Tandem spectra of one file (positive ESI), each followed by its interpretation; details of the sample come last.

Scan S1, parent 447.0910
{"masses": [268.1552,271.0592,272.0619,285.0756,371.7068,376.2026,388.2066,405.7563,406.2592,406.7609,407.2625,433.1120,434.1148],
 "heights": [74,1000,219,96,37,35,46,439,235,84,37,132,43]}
Tentatively apigenin-7-O-glucuronide, O=C(O)C1OC(Oc2cc(O)c3c(=O)cc(-c4ccc(O)cc4)oc3c2)C(O)C(O)C1O or a related isomer (C21H18O11, [M+H]+). Some main peaks are unassigned, so the spectrum may be mixed. Observed at 4.4 min.

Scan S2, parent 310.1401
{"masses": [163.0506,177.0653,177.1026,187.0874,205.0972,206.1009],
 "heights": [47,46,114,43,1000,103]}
Formula candidates: C14H20N3O5+ (score 0.16, explains 100%). Observed at 3.4 min.

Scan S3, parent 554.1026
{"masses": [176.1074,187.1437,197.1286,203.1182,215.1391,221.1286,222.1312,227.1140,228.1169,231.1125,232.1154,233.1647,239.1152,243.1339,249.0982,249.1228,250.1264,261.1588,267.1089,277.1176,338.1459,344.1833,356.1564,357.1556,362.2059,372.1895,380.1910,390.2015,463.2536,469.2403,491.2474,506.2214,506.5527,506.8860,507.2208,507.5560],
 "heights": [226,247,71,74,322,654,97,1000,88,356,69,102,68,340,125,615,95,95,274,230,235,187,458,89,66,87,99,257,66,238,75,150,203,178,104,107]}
Unassigned. Observed at 6.2 min.

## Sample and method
Organism: Sorangium cellulosum
Mass spectrometer: maXis 4G
Medium: A medium
Method: SPL-MS2
Strain: So ce38
Extract: culture extract
Study: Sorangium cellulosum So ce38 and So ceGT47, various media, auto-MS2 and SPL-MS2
